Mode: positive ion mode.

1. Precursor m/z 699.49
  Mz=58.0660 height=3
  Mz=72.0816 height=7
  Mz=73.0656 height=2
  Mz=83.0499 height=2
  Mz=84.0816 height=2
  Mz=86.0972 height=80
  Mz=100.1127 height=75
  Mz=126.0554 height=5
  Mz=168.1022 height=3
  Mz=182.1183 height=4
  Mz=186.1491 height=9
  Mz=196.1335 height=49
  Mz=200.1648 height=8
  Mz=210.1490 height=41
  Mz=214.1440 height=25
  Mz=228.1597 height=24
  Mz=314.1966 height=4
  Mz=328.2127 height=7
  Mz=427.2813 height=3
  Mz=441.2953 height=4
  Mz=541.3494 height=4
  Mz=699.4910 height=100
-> Small ions: 126.0554 C6H8NO2+, 100.1127 C6H14N+. Observed at 5.1 min.

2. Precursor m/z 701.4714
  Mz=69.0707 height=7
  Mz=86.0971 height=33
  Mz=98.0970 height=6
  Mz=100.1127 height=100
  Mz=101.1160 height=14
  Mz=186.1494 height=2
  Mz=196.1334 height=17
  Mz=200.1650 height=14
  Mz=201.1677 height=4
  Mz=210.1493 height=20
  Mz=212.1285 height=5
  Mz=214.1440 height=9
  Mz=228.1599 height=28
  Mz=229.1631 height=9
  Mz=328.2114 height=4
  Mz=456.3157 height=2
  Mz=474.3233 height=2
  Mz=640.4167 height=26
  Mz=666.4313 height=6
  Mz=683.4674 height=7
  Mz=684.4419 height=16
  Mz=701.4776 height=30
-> Small ions: 100.1127 C6H14N+, 98.0970 C6H12N+. Observed at 5.1 min.

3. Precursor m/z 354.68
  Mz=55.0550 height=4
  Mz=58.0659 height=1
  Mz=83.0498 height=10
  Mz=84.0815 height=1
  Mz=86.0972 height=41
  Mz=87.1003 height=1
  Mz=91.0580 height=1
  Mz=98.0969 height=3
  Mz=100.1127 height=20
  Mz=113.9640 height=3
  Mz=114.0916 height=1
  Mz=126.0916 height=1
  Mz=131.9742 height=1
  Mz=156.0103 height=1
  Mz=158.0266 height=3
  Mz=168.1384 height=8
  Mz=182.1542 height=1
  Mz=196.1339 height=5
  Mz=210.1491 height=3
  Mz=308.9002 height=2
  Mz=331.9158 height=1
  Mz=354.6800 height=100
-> Small ions: 100.1127 C6H14N+, 98.0969 C6H12N+. Observed at 5.2 min.

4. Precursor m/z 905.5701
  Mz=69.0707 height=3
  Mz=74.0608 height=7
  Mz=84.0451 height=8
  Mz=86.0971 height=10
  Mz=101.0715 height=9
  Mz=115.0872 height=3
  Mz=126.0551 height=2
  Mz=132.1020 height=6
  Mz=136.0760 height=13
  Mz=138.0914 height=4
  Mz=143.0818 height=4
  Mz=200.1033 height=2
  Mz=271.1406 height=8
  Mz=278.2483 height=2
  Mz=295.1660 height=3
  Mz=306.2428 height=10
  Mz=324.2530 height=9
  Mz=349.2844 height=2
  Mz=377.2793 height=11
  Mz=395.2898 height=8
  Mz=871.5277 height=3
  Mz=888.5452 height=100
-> Small ions: 136.0760 C8H10NO+, 132.1020 C6H14NO2+, 101.0715 C4H9N2O+. Observed at 4.9 min.

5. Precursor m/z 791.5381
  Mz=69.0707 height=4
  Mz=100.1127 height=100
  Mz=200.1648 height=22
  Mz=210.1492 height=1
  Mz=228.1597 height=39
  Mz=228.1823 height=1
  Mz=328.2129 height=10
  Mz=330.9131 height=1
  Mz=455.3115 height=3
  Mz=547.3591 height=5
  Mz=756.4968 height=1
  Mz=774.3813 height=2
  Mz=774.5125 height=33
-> Small ions: 100.1127 C6H14N+. Observed at 4.9 min.

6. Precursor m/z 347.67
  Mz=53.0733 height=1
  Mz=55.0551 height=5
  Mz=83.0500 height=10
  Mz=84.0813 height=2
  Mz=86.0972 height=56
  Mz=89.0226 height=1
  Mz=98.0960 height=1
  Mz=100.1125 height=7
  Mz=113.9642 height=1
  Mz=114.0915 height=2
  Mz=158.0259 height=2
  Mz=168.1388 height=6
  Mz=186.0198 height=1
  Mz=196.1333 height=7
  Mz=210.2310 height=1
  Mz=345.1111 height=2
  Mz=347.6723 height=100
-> Small ions: 100.1125 C6H14N+. Observed at 5.1 min.

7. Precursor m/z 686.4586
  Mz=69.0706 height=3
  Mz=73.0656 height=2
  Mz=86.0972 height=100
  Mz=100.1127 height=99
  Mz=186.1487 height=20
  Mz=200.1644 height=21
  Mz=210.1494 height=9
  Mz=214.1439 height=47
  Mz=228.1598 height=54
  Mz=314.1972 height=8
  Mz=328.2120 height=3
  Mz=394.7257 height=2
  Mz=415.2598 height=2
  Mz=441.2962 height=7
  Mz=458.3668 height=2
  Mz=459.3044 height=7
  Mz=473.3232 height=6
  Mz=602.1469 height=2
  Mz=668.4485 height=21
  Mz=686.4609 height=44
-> Small ions: 100.1127 C6H14N+. Observed at 4.9 min.

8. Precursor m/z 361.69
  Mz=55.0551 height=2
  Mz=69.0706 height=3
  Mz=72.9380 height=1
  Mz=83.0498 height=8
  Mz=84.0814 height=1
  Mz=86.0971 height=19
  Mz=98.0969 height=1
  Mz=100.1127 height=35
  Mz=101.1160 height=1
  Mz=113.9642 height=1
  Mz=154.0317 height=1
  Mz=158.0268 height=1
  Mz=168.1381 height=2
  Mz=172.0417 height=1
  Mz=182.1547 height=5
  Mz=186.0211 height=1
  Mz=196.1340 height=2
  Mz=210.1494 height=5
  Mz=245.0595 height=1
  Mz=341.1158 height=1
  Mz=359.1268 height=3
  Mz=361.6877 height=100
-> Small ions: 100.1127 C6H14N+. Observed at 5.3 min.

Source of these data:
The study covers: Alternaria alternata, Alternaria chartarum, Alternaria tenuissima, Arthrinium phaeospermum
Instrument: Q Exactive Plus
Preparation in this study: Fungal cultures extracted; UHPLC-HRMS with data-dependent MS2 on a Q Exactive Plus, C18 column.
Method: UHPLC-HRMS ddMS2 C18 Q Exactive Plus
Title: environmental fungi dataset 01
Accession: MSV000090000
